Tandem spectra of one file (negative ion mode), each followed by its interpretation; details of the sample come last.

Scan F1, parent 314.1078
79.9571  0.01 | 137.0242  0.01 = C7H5O3- | 234.1501  0.18 = C14H20NO2- (loss of SO3) | 314.1070  1.00 = C14H20NO5S- (precursor)
ID: Ion formula probably C14H20NO5S-. Estimated probability 0.66. Collision energy 25.

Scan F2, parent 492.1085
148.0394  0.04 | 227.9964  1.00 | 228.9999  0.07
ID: Ranked ion formulas (unconfirmed): C21H22N3O9S- 0.15. Collision energy 25.

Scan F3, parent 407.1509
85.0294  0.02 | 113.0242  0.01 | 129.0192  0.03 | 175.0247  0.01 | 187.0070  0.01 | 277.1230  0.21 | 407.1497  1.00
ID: Ranked ion formulas (unconfirmed): C24H23O6- 0.71; C16H27N2O8S- 0.25. If right, neutral C24H24O6, [M-H]-. Assuming C24H23O6-: fragment formulas: 277.1230 C19H17O2-, 175.0247 C6H7O6-, 129.0192 C5H5O4-, 85.0294 C4H5O2-. Collision energy 10.

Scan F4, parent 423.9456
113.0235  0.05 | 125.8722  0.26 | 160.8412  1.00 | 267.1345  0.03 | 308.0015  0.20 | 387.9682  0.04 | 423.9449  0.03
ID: Likely inorganic or metal-containing ion. This scan alone may not settle the call. Estimated probability 0.78. Collision energy 25.

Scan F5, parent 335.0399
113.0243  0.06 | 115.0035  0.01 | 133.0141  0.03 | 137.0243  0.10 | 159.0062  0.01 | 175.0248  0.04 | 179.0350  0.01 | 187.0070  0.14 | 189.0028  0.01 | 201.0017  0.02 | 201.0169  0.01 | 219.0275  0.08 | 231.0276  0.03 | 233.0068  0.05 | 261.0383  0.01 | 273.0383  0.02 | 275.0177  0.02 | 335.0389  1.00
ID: Losses from the precursor: C2H4O2 to 275.0177. Ranked ion formulas (unconfirmed): C9H12N4O8P- 0.55. If right, neutral C9H13N4O8P, [M-H]-. Assuming C9H12N4O8P-: peaks explained: 275.0177 C7H8N4O6P-, 159.0062 C2H8O6P-, 133.0141 C4H5O5-, 115.0035 C4H3O4-, 113.0243 C5H5O3-. Collision energy 10.

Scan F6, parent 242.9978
163.0401  0.36 = C9H7O3- (loss of SO3) | 174.9561  0.06 | 242.9972  1.00 = C9H7O6S- (precursor)
ID: Ion C9H7O6S-, likely [M-H]- of C9H8O6S; structure open. Estimated probability 0.81. Collision energy 15.
Structure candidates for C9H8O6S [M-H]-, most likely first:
  10% 4-Hydroxycinnamic acid sulfate, O=C(O)C=Cc1ccc(OS(=O)(=O)O)cc1
  90% something else

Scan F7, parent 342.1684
58.0296  0.05 = C2H4NO- | 58.9960  0.22 | 59.0137  0.07 = C2H3O2- | 71.0136  0.06 = C3H3O2- | 75.0086  0.07 = C2H3O3- | 79.9573  0.06 | 82.0660  0.05 = C5H8N- | 85.0294  0.11 = C4H5O2- | 107.0500  0.05 = C7H7O- | 113.0243  0.05 = C5H5O3- | 114.0559  1.00 = C5H8NO2- | 122.0974  0.07 = C8H12N- | 123.0815  0.09 = C8H11O- | 128.0716  0.07 = C6H10NO2- | 138.0920  0.04 = C8H12NO- | 140.0717  0.06 = C7H10NO2- | 155.0825  0.05 = C7H11N2O2- | 160.8421  0.08 | 166.0874  0.26 = C9H12NO2- | 168.0664  0.05 = C8H10NO3- | 183.1140  0.18 = C9H15N2O2- | 187.0070  0.06 | 200.0799  0.07 | 209.1296  0.06 = C11H17N2O2- | 210.0772  0.11 = C10H12NO4- | 226.1562  0.11 = C11H20N3O2- | 227.1402  0.17 = C11H19N2O3- | 244.0700  0.07
ID: Ion formula probably C15H24N3O6-. Estimated probability 0.57. Collision energy 40.
Structure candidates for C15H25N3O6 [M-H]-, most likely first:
  13% Asp-Leu-Pro, CC(C)CC(NC(=O)C(N)CC(=O)O)C(=O)N1CCCC1C(=O)O
  10% Asp-Ile-Pro, CCC(C)C(NC(=O)C(N)CC(=O)O)C(=O)N1CCCC1C(=O)O
  4% Glu-Val-Pro, CC(C)C(NC(=O)C(N)CCC(=O)O)C(=O)N1CCCC1C(=O)O
  4% Val-Glu-Pro, CC(C)C(N)C(=O)NC(CCC(=O)O)C(=O)N1CCCC1C(=O)O
  69% something else

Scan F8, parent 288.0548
124.0067  0.02 = C2H6NO3S- | 152.0017  0.02 = C3H6NO4S- | 160.8415  0.02 | 245.1506  0.01 | 288.0544  1.00 = C11H14NO6S- (precursor)
ID: Ion C11H14NO6S-, likely [M-H]- of C11H15NO6S; structure open. This scan alone may not settle the call. Estimated probability 0.92. Collision energy 20.
Structure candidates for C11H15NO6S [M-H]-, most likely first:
  15% O=C(NCCS(=O)(=O)O)C(O)Cc1ccc(O)cc1 (in silico)
  85% something else

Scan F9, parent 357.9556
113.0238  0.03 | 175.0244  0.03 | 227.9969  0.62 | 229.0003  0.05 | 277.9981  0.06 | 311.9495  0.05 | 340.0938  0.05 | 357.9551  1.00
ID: Ranked ion formulas (unconfirmed): C10H10Cl2NO7S- 0.08. Collision energy 10.

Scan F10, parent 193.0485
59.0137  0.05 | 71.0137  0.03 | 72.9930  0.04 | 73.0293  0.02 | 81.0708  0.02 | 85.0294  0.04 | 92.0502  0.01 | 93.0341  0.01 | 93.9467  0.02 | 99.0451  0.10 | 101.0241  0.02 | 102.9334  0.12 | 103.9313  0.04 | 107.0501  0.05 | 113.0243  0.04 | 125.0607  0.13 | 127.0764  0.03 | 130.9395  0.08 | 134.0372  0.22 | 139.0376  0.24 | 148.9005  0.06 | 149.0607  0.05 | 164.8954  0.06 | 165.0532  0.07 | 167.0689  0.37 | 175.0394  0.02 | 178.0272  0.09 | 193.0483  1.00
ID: Losses from the precursor: CO to 165.0532. By mass alone: 113.0243 C5H5O3-, 85.0294 C4H5O2-, 73.0293 C3H5O2-, 72.9930 C2HO3-, 71.0137 C3H3O2-, 59.0137 C2H3O2-. Collision energy 25.

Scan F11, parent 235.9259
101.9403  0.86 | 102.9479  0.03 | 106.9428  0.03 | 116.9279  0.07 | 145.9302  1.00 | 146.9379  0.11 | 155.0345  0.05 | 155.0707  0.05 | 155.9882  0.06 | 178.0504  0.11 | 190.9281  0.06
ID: Likely inorganic or metal-containing ion. Estimated probability 0.80. Collision energy 20.

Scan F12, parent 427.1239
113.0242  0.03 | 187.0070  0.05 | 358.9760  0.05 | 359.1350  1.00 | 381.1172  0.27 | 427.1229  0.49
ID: Losses from the precursor: CH2O2 to 381.1172. Ranked ion formulas (unconfirmed): C23H23O6S- 0.28. Collision energy 15.

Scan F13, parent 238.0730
71.0136  0.13 = C3H3O2- | 74.0246  0.28 = C2H4NO2- | 79.9571  0.08 | 88.0403  0.33 = C3H6NO2- | 91.0188  0.40 | 95.0500  0.06 = C6H7O- | 100.0039  1.00 = C3H2NO3- | 107.0499  0.07 = C7H7O- | 108.0215  0.73 = C6H4O2-• | 108.0534  0.16 | 109.0294  0.75 = C6H5O2- | 114.0196  0.51 = C4H4NO3- | 123.0450  0.89 = C7H7O2- | 124.0402  0.06 = C6H6NO2- | 130.8683  0.10 | 136.0164  0.15 = C7H4O3-• | 137.0607  0.63 = C8H9O2- | 159.0562  0.07 | 164.0352  0.83 = C8H6NO3- (loss of C3H6O2) | 165.0430  0.35 = C8H7NO3-• | 166.0508  0.25 = C8H8NO3- (loss of C3H4O2) | 178.0509  0.36 = C9H8NO3- (loss of C2H4O2) | 179.0588  0.21 = C9H9NO3-• | 194.0821  0.35 = C10H12NO3- (loss of CO2) | 194.9508  0.09 | 208.0075  0.16 | 210.0166  0.21 | 222.0801  0.07
ID: Ion formula probably C11H12NO5-. Estimated probability 0.88. Collision energy 30.

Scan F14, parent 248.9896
79.9568  1.00 | 141.0916  0.04 | 146.0241  0.05 | 147.0320  0.06 | 185.9988  0.79 = C7H6O4S-• | 187.0023  0.05
ID: Ion formula probably C8H9O5S2-. Estimated probability 0.69. Collision energy 25.

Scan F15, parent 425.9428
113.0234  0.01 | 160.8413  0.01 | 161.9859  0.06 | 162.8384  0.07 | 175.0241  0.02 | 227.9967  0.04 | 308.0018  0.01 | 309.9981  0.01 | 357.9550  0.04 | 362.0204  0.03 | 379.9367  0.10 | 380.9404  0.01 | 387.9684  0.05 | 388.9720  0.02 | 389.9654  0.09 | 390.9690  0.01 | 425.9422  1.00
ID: Likely inorganic or metal-containing ion. Estimated probability 0.80. Collision energy 10.

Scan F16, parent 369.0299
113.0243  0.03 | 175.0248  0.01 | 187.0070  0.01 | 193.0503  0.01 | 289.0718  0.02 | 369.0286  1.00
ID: Losses from the precursor: SO3 to 289.0718. Ranked ion formulas (unconfirmed): C15H13O9S- 0.75. If right, neutral C15H14O9S, [M-H]-. Assuming C15H13O9S-: peaks explained: 289.0718 C15H13O6-, 193.0503 C10H9O4-, 187.0070 C7H7O4S-, 175.0248 C6H7O6-, 113.0243 C5H5O3-. Collision energy 15.

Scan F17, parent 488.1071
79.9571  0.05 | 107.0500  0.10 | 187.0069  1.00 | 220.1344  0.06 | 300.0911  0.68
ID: Ranked ion formulas (unconfirmed): C20H26NO9S2- 0.25. Collision energy 40.

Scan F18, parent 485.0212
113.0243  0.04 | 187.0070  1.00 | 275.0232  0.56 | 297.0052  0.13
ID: Ranked ion formulas (unconfirmed): C19H17O11S2- 0.16. Collision energy 25.

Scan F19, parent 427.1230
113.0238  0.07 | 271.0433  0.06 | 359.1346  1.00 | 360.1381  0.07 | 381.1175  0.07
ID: Ranked ion formulas (unconfirmed): C23H23O6S- 0.68. Assuming C23H23O6S-: fragments: 381.1175 C22H21O4S-, 271.0433 C15H11O3S-, 113.0238 C5H5O3-. Collision energy 25.

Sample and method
Species named by the depositors: Homo sapiens
Project: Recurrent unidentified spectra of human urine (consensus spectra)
